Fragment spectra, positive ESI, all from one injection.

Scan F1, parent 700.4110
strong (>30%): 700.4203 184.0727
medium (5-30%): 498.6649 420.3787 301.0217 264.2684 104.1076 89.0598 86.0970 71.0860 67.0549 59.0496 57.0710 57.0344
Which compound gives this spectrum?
Fragments with one fitting formula: 104.1076 C5H14NO+, 89.0598 C4H9O2+, 86.0970 C5H12N+, 71.0860 C5H11+, 67.0549 C5H7+, 59.0496 C3H7O+.

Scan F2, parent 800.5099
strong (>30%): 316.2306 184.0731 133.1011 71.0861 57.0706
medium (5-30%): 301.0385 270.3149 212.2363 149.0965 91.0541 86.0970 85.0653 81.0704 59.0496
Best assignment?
Fragments with one fitting formula: 149.0965 C10H13O+, 133.1011 C10H13+, 91.0541 C7H7+, 86.0970 C5H12N+, 85.0653 C5H9O+, 81.0704 C6H9+, 71.0861 C5H11+, 59.0496 C3H7O+, 57.0706 C4H9+.

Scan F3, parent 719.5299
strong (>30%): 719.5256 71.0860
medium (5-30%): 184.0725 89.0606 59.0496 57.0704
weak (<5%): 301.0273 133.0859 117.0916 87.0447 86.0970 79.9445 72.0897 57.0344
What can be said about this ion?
Tentative formulas, best first: C39H75O11+ 0.70. The first would be C39H74O11 as [M+H]+. Under C39H75O11+: fragment formulas: 117.0916 C6H13O2+, 87.0447 C4H7O2+, 71.0860 C5H11+, 59.0496 C3H7O+, 57.0704 C4H9+, 57.0344 C3H5O+.

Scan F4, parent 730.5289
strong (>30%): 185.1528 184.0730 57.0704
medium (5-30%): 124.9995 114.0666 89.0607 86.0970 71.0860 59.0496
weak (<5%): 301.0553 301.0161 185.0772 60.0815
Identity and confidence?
Fragments with one fitting formula: 86.0970 C5H12N+, 71.0860 C5H11+, 59.0496 C3H7O+, 57.0704 C4H9+.

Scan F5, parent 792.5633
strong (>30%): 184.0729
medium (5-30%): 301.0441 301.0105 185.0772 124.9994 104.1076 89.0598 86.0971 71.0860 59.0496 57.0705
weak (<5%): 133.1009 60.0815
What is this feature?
Fragments with one fitting formula: 104.1076 C5H14NO+, 89.0598 C4H9O2+, 86.0971 C5H12N+, 71.0860 C5H11+, 59.0496 C3H7O+, 57.0705 C4H9+.

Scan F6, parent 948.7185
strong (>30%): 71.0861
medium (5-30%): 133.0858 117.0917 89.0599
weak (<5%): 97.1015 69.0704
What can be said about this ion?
Best ion formula, uncertain: C48H102NO16+. (p = 0.61).
Peak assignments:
  69.0704 = C5H9+
  71.0861 = C5H11+
  89.0599 = C4H9O2+
  97.1015 = C7H13+
  117.0917 = C6H13O2+
  133.0858 = C6H13O3+
Possible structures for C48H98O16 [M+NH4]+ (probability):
  CCCCCCCCCCCCCCCCCCOCCOCCOCCOCCOCCOCCOCCOCCOCCOCCOCCOCCOCCOCCOCCO (0.07)
  CCCCCCCCCCCCCCCCOCCOCCOCCOCCOCCOCCOCCOCCOCCOCCOCCOCCOCCOCCOCCOCC (in silico) (0.05)
  not listed (0.88)

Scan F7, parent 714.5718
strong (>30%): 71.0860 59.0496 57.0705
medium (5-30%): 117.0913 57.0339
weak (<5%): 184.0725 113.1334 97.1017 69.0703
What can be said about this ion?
C37H80NO11+; most likely C37H76O11 as [M+NH4]+. No structure assigned. Likely class: Organooxygen compounds. (p = 0.75).
Peak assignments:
  57.0339 = C3H5O+
  57.0705 = C4H9+
  59.0496 = C3H7O+
  69.0703 = C5H9+
  71.0860 = C5H11+
  97.1017 = C7H13+
  113.1334 = C8H17+
  117.0913 = C6H13O2+

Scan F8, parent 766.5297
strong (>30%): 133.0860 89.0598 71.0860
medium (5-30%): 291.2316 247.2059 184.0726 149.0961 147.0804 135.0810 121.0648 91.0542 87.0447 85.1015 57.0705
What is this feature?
[M+NH4]+ of C39H72O13; a weak lead is CCCCCCCCCc1ccc(OCCOCCOCCOCCOCCOCCOCCOCCOCCOCCOCCOCCO)cc1 or something close to it. (p = 0.52).
Peak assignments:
  57.0705 = C4H9+
  71.0860 = C5H11+
  85.1015 = C6H13+
  87.0447 = C4H7O2+
  89.0598 = C4H9O2+
  91.0542 = C7H7+
  121.0648 = C8H9O+
  133.0860 = C6H13O3+
  135.0810 = C9H11O+
  147.0804 = C10H11O+
  149.0961 = C10H13O+
  247.2059 = C17H27O+
  291.2316 = C19H31O2+
Possible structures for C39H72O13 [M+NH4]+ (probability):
  CCCCCCCCCc1ccc(OCCOCCOCCOCCOCCOCCOCCOCCOCCOCCOCCOCCO)cc1 (0.33)
  CCCCCCC(C)(C)c1ccc(OCCOCCOCCOCCOCCOCCOCCOCCOCCOCCOCCOCCO)cc1 (0.04)
  not listed (0.63)

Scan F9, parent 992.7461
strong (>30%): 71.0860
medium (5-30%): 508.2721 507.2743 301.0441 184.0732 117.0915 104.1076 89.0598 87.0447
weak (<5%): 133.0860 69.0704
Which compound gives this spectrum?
Fragments with one fitting formula: 117.0915 C6H13O2+, 104.1076 C5H14NO+, 89.0598 C4H9O2+, 87.0447 C4H7O2+, 71.0860 C5H11+.

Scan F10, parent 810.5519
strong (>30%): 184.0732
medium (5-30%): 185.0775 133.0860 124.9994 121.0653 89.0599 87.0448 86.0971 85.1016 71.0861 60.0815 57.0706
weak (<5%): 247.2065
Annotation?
Fragments with one fitting formula: 133.0860 C6H13O3+, 121.0653 C8H9O+, 89.0599 C4H9O2+, 87.0448 C4H7O2+, 86.0971 C5H12N+, 85.1016 C6H13+, 71.0861 C5H11+, 60.0815 C3H10N+, 57.0706 C4H9+.

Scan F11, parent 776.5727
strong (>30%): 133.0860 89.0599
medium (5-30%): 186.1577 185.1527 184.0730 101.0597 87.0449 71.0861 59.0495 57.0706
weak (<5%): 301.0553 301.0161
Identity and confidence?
Best ion formula, uncertain: C38H82NO14+. This spectrum alone may not be enough to confirm it. (p = 0.64).
Peak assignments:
  57.0706 = C4H9+
  59.0495 = C3H7O+
  71.0861 = C5H11+
  87.0449 = C4H7O2+
  89.0599 = C4H9O2+
  101.0597 = C5H9O2+
  133.0860 = C6H13O3+
  184.0730 = C9H12O4+•
Possible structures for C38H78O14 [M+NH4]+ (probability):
  CCCCCCCCCCCCOCCOCCOCCOCCOCCOCCOCCOCCOCCOCCOCCOCCOCCO (0.20)
  not listed (0.80)

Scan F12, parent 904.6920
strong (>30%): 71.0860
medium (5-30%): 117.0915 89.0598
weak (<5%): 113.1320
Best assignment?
Fragments with one fitting formula: 117.0915 C6H13O2+, 89.0598 C4H9O2+, 71.0860 C5H11+.

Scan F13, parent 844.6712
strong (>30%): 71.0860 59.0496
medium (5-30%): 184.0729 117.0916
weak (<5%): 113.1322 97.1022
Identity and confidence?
Fragments with one fitting formula: 117.0916 C6H13O2+, 71.0860 C5H11+, 59.0496 C3H7O+.

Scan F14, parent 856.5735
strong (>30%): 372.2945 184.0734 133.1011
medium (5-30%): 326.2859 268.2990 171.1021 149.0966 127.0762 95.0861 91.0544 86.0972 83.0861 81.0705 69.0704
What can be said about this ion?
Fragments with one fitting formula: 171.1021 C9H15O3+, 149.0966 C10H13O+, 133.1011 C10H13+, 95.0861 C7H11+, 91.0544 C7H7+, 86.0972 C5H12N+, 83.0861 C6H11+, 81.0705 C6H9+, 69.0704 C5H9+.

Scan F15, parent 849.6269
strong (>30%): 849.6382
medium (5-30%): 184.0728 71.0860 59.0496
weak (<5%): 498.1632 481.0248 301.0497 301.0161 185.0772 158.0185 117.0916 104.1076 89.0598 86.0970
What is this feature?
Fragments with one fitting formula: 117.0916 C6H13O2+, 104.1076 C5H14NO+, 89.0598 C4H9O2+, 86.0970 C5H12N+, 71.0860 C5H11+, 59.0496 C3H7O+.

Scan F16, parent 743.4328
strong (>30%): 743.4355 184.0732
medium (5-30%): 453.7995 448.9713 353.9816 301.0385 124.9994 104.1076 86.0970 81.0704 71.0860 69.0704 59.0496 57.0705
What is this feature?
Fragments with one fitting formula: 104.1076 C5H14NO+, 86.0970 C5H12N+, 81.0704 C6H9+, 71.0860 C5H11+, 69.0704 C5H9+, 59.0496 C3H7O+, 57.0705 C4H9+.

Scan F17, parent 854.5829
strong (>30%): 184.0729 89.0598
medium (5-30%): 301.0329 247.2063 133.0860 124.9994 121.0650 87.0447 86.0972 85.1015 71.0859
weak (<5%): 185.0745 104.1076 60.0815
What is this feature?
Fragments with one fitting formula: 133.0860 C6H13O3+, 121.0650 C8H9O+, 89.0598 C4H9O2+, 87.0447 C4H7O2+, 86.0972 C5H12N+, 85.1015 C6H13+, 71.0859 C5H11+.

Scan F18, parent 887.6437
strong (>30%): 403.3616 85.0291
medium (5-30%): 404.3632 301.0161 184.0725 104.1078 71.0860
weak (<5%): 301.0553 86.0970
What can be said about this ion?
Fragments with one fitting formula: 104.1078 C5H14NO+, 85.0291 C4H5O2+, 71.0860 C5H11+.

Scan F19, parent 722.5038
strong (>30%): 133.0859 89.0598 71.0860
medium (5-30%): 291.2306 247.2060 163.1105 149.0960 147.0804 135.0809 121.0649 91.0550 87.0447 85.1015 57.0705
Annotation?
[M+NH4]+ of C37H68O12; a weak lead is CCCCCCCCCc1ccc(OCCOCCOCCOCCOCCOCCOCCOCCOCCOCCOCCO)cc1 or something close to it. (p = 0.53).
Peak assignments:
  57.0705 = C4H9+
  71.0860 = C5H11+
  85.1015 = C6H13+
  87.0447 = C4H7O2+
  89.0598 = C4H9O2+
  91.0550 = C7H7+
  121.0649 = C8H9O+
  133.0859 = C6H13O3+
  135.0809 = C9H11O+
  147.0804 = C10H11O+
  149.0960 = C10H13O+
  247.2060 = C17H27O+
Possible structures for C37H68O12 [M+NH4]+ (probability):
  CCCCCCCCCc1ccc(OCCOCCOCCOCCOCCOCCOCCOCCOCCOCCOCCO)cc1 (0.37)
  CCCCCCC(C)(C)c1ccc(OCCOCCOCCOCCOCCOCCOCCOCCOCCOCCOCCO)cc1 (0.11)
  CCC(C)CCC(CC)c1ccc(OCCOCCOCCOCCOCCOCCOCCOCCOCCOCCOCCO)cc1 (0.06)
  not listed (0.46)

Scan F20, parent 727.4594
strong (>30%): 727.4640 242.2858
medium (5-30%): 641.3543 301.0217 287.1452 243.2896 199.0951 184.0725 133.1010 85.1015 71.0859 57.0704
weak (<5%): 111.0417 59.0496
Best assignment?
Fragments with one fitting formula: 133.1010 C10H13+, 85.1015 C6H13+, 71.0859 C5H11+, 59.0496 C3H7O+, 57.0704 C4H9+.

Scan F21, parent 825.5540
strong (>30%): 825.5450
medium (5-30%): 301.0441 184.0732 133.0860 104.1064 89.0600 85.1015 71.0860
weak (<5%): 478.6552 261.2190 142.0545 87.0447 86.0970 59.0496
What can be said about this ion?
Fragments with one fitting formula: 133.0860 C6H13O3+, 104.1064 C5H14NO+, 89.0600 C4H9O2+, 87.0447 C4H7O2+, 86.0970 C5H12N+, 85.1015 C6H13+, 71.0860 C5H11+, 59.0496 C3H7O+.

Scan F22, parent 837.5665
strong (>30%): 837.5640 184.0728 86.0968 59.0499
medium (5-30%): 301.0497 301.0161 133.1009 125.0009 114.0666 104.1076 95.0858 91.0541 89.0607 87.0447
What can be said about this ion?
Fragments with one fitting formula: 133.1009 C10H13+, 104.1076 C5H14NO+, 95.0858 C7H11+, 91.0541 C7H7+, 87.0447 C4H7O2+, 86.0968 C5H12N+, 59.0499 C3H7O+.

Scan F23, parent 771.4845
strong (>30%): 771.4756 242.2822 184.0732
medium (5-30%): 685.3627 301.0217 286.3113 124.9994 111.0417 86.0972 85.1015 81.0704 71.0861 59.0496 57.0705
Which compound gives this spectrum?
Fragments with one fitting formula: 86.0972 C5H12N+, 85.1015 C6H13+, 81.0704 C6H9+, 71.0861 C5H11+, 59.0496 C3H7O+, 57.0705 C4H9+.

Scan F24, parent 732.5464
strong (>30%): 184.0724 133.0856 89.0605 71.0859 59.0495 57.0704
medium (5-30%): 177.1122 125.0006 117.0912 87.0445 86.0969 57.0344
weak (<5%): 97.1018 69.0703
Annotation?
Fragments with one fitting formula: 117.0912 C6H13O2+, 89.0605 C4H9O2+, 87.0445 C4H7O2+, 86.0969 C5H12N+, 71.0859 C5H11+, 59.0495 C3H7O+, 57.0704 C4H9+.

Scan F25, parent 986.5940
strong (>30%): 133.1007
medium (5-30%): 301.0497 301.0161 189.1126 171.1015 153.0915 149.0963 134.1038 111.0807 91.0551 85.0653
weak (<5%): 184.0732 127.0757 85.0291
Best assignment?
Fragments with one fitting formula: 149.0963 C10H13O+, 133.1007 C10H13+, 111.0807 C7H11O+, 91.0551 C7H7+, 85.0653 C5H9O+.

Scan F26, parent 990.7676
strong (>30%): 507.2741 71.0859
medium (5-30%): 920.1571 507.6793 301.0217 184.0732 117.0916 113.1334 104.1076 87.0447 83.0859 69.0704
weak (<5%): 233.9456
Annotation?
Fragments with one fitting formula: 117.0916 C6H13O2+, 113.1334 C8H17+, 104.1076 C5H14NO+, 87.0447 C4H7O2+, 83.0859 C6H11+, 71.0859 C5H11+, 69.0704 C5H9+.

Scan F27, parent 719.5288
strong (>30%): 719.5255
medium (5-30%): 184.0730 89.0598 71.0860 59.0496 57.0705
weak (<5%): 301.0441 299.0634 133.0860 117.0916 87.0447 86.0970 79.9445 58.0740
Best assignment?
Fragments with one fitting formula: 133.0860 C6H13O3+, 117.0916 C6H13O2+, 89.0598 C4H9O2+, 87.0447 C4H7O2+, 86.0970 C5H12N+, 71.0860 C5H11+, 59.0496 C3H7O+, 57.0705 C4H9+.

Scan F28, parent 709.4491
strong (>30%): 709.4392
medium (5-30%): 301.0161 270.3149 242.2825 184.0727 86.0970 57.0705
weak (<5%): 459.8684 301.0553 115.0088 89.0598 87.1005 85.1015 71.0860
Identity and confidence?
Fragments with one fitting formula: 89.0598 C4H9O2+, 86.0970 C5H12N+, 85.1015 C6H13+, 71.0860 C5H11+, 57.0705 C4H9+.

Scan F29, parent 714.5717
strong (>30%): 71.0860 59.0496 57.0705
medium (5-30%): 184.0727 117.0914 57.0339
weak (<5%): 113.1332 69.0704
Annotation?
C37H80NO11+; most likely C37H76O11 as [M+NH4]+. No structure assigned. (p = 0.75).
Peak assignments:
  57.0339 = C3H5O+
  57.0705 = C4H9+
  59.0496 = C3H7O+
  69.0704 = C5H9+
  71.0860 = C5H11+
  113.1332 = C8H17+
  117.0914 = C6H13O2+

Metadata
Study organism: Rattus norvegicus
Mass spectrometer: Thermo Q Exactive HF-X Orbitrap
Method: positive ion mode, reversed phase HSS T3
Run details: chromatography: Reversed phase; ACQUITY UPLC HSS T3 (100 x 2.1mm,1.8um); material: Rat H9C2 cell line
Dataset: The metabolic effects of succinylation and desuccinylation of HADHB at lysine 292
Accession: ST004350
